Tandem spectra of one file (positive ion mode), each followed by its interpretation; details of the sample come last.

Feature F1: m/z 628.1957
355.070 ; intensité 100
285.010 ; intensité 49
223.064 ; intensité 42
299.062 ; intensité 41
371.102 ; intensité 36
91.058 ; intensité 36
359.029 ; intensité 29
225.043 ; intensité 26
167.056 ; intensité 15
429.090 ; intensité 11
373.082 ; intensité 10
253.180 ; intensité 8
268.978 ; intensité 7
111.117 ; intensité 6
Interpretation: Reads as siloxane background ion. Confidence 0.95. RT 11.6 min.

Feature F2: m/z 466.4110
89.060 ; intensité 100
133.086 ; intensité 74
239.149 ; intensité 70 <C10H23O6+>
287.201 ; intensité 21
85.101 ; intensité 21 <C6H13+>
298.275 ; intensité 17
111.117 ; intensité 13 <C8H15+>
177.113 ; intensité 13
135.117 ; intensité 11 <C10H15+>
449.385 ; intensité 9 <C25H53O6+ (loss of NH3)>
93.070 ; intensité 8 <C7H9+>
95.086 ; intensité 7 <C7H11+>
109.101 ; intensité 7 <C8H13+>
151.097 ; intensité 7 <C6H15O4+>
Interpretation: [M+NH4]+ of C25H52O6; a weak lead is CCCCCCCCCCCCCCCOCCOCCOCCOCCOCCO or something close to it. Class: Organooxygen compounds. Confidence 0.52. RT 11.6 min.
Candidates for C25H52O6 [M+NH4]+, with the chance of each: CCCCCCCCCCCCCCCOCCOCCOCCOCCOCCO (0.34); other (0.66)

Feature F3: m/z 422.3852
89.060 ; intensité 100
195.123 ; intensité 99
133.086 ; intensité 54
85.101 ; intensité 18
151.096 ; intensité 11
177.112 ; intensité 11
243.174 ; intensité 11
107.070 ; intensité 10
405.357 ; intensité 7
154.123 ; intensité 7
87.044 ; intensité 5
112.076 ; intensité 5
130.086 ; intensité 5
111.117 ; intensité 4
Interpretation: Low-mass fragments fit 154.123 C9H16NO+, 151.096 C6H15O4+, 133.086 C6H13O3+, 107.070 C4H11O3+, 89.060 C4H9O2+, 87.044 C4H7O2+, 85.101 C6H13+. Possible markers: 133.086 (polyethylene glycol unit), 89.060 (polyethylene glycol unit). No formula scored well. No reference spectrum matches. RT 11.6 min.

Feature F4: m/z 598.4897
89.060 ; intensité 100
133.086 ; intensité 60
85.101 ; intensité 19 <C6H13+>
177.113 ; intensité 17
581.461 ; intensité 10 <C31H65O9+ (loss of NH3)>
111.117 ; intensité 9 <C8H15+>
97.101 ; intensité 6 <C7H13+>
87.044 ; intensité 6 <C4H7O2+>
371.228 ; intensité 6 <C16H35O9+>
299.296 ; intensité 5
83.086 ; intensité 5 <C6H11+>
117.091 ; intensité 5 <C6H13O2+>
93.070 ; intensité 4 <C7H9+>
343.321 ; intensité 4
Interpretation: [M+NH4]+ of C31H64O9; a weak lead is CCCCCCCCCCCCCCCOCCOCCOCCOCCOCCOCCOCCOCCO or something close to it. Confidence 0.67. RT 11.6 min.
Candidates for C31H64O9 [M+NH4]+, with the chance of each: CCCCCCCCCCCCCCCOCCOCCOCCOCCOCCOCCOCCOCCO (0.67); other (0.33)

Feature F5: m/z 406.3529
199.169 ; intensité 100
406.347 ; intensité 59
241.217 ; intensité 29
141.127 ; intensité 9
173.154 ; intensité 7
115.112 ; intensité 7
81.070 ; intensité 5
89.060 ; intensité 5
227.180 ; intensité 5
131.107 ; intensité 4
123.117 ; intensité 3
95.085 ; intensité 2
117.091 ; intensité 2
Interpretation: Ranked ion formulas (unconfirmed): C22H48NO5+, score 0.64. Assuming C22H48NO5+: fragments: 199.169 C12H23O2+, 173.154 C10H21O2+, 141.127 C9H17O+, 131.107 C7H15O2+, 115.112 C7H15O+, 81.070 C6H9+. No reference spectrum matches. RT 11.6 min.

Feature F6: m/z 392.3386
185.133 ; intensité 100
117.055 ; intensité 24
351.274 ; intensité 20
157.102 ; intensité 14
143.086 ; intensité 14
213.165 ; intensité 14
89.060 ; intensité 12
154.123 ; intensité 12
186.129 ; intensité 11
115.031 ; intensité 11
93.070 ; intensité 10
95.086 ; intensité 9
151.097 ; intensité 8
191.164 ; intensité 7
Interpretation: Low-mass fragments fit 157.102 C12H13+, 154.123 C9H16NO+, 151.097 C6H15O4+, 143.086 C11H11+, 117.055 C5H9O3+, 95.086 C7H11+, 93.070 C7H9+, 89.060 C4H9O2+. Ranked ion formulas (unconfirmed): C21H46NO5+, score 0.32. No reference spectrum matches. RT 11.6 min.

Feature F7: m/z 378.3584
89.060 ; intensité 100
151.097 ; intensité 70 <C6H15O4+>
133.086 ; intensité 25
85.101 ; intensité 17 <C6H13+>
361.332 ; intensité 14 <C21H45O4+ (loss of NH3)>
87.044 ; intensité 7 <C4H7O2+>
107.070 ; intensité 7 <C4H11O3+>
97.101 ; intensité 4
83.086 ; intensité 3
175.096 ; intensité 2
Interpretation: [M+NH4]+ of C21H44O4; a weak lead is 2-[2-(2-pentadecoxyethoxy)ethoxy]ethanol, CCCCCCCCCCCCCCCOCCOCCOCCO or something close to it. Class: Organooxygen compounds. Confidence 0.66. RT 11.6 min.
Candidates for C21H44O4 [M+NH4]+, with the chance of each: 2-[2-(2-pentadecoxyethoxy)ethoxy]ethanol, CCCCCCCCCCCCCCCOCCOCCOCCO (0.66); other (0.34)

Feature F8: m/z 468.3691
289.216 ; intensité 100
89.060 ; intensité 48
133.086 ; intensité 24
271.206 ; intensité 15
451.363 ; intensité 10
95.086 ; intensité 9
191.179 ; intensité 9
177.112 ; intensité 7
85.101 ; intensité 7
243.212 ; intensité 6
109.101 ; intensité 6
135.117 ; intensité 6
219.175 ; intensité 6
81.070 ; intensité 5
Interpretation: Ion formula probably C27H50NO5+. This scan alone may not settle the call. Much of the strong signal is not assigned to this ion. RT 11.7 min.

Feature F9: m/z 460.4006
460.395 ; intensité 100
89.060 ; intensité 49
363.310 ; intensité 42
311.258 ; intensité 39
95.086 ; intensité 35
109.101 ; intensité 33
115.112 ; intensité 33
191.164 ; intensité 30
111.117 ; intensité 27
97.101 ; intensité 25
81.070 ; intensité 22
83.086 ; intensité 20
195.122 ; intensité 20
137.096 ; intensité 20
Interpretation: Low-mass fragments fit 137.096 C9H13O+, 115.112 C7H15O+, 111.117 C8H15+, 109.101 C8H13+, 97.101 C7H13+, 95.086 C7H11+, 89.060 C4H9O2+, 83.086 C6H11+, 81.070 C6H9+. Possible markers: 89.060 (polyethylene glycol unit). No formula scored well. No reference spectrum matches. RT 11.7 min.

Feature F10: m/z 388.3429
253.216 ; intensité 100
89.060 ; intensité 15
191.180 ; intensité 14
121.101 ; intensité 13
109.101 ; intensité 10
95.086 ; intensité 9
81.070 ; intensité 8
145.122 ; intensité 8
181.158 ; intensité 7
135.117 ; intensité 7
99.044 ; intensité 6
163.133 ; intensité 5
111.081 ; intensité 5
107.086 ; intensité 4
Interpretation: Ion formula probably C22H46NO4+. Much of the strong signal is not assigned to this ion. RT 11.7 min.

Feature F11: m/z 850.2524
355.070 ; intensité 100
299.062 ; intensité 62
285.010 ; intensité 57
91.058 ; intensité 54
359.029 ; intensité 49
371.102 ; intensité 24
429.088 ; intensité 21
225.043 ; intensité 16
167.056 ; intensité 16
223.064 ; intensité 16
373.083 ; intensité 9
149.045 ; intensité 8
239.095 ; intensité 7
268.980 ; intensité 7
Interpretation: Reads as siloxane background ion. Confidence 0.95. RT 11.7 min.

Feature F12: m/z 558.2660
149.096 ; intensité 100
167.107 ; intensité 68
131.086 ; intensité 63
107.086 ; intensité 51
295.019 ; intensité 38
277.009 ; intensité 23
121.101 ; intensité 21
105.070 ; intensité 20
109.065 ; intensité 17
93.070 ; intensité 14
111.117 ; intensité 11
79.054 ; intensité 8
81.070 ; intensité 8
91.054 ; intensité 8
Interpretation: Low-mass fragments fit 149.096 C10H13O+, 131.086 C10H11+, 121.101 C9H13+, 111.117 C8H15+, 109.065 C7H9O+, 107.086 C8H11+, 105.070 C8H9+, 93.070 C7H9+, 91.054 C7H7+, 81.070 C6H9+, 79.054 C6H7+. Ranked ion formulas (unconfirmed): C25H40N3O11+, score 0.09. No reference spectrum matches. RT 11.7 min.

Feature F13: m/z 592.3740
89.060 ; intensité 100 <C4H9O2+>
495.389 ; intensité 64 <C26H55O8+ (loss of H3NO3S)>
133.086 ; intensité 58 <C6H13O3+>
111.117 ; intensité 25 <C8H15+>
177.112 ; intensité 21 <C8H17O4+>
512.417 ; intensité 17
85.101 ; intensité 17 <C6H13+>
327.201 ; intensité 12 <C14H31O8+>
257.248 ; intensité 11 <C16H33O2+>
281.191 ; intensité 10 <C20H25O+>
109.101 ; intensité 9 <C8H13+>
199.169 ; intensité 8 <C12H23O2+>
105.070 ; intensité 8 <C8H9+>
301.273 ; intensité 8 <C18H37O3+>
Interpretation: [M+NH4]+ of C26H54O11S; a weak lead is CCCCCCCCCCCCOCCOCCOCCOCCOCCOCCOCCOS(=O)(=O)O or something close to it. Confidence 0.54. RT 11.7 min.
Candidates for C26H54O11S [M+NH4]+, with the chance of each: CCCCCCCCCCCCOCCOCCOCCOCCOCCOCCOCCOS(=O)(=O)O (0.54); other (0.46)

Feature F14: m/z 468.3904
89.060 ; intensité 100
133.086 ; intensité 53
289.217 ; intensité 25
85.101 ; intensité 21 <C6H13+>
271.205 ; intensité 21
451.364 ; intensité 20 <C24H51O7+ (loss of NH3)>
177.113 ; intensité 14
283.174 ; intensité 14
95.086 ; intensité 9 <C7H11+>
81.070 ; intensité 9 <C6H9+>
257.248 ; intensité 8 <C16H33O2+>
111.117 ; intensité 8 <C8H15+>
87.044 ; intensité 7 <C4H7O2+>
107.086 ; intensité 7 <C8H11+>
Interpretation: C24H54NO7+; most likely C24H50O7 as [M+NH4]+. No structure assigned. This scan alone may not settle the call. Confidence 0.87. RT 11.8 min.
Candidates for C24H50O7 [M+NH4]+, with the chance of each: Hexaethylene glycol monododecyl ether, CCCCCCCCCCCCOCCOCCOCCOCCOCCOCCO (0.21); other (0.79)

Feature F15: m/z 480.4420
480.442 ; intensité 100 <precursor>
362.342 ; intensité 99 <C24H44NO+ (loss of C6H14O2)>
160.133 ; intensité 53 <C8H18NO2+>
86.060 ; intensité 27 <C4H8NO+>
109.101 ; intensité 19 <C8H13+>
95.086 ; intensité 17 <C7H11+>
81.070 ; intensité 16 <C6H9+>
345.316 ; intensité 14
88.076 ; intensité 11 <C4H10NO+>
363.327 ; intensité 10 <C24H43O2+ (loss of C6H15NO)>
93.070 ; intensité 8 <C7H9+>
83.086 ; intensité 8 <C6H11+>
121.101 ; intensité 7 <C9H13+>
85.102 ; intensité 7 <C6H13+>
Interpretation: Ion formula probably C30H58NO3+. Confidence 0.53. RT 11.8 min.

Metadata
Source given for the study: environmental samples
Instrument: Q Exactive
Preparation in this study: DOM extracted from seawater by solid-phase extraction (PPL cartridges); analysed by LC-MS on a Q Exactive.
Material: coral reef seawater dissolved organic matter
Setting: coral reef
Extract: solid-phase extraction (PPL)
Method: Q Exactive LC-MS
Dataset: DOM - Curacao Coral Reef
Tags: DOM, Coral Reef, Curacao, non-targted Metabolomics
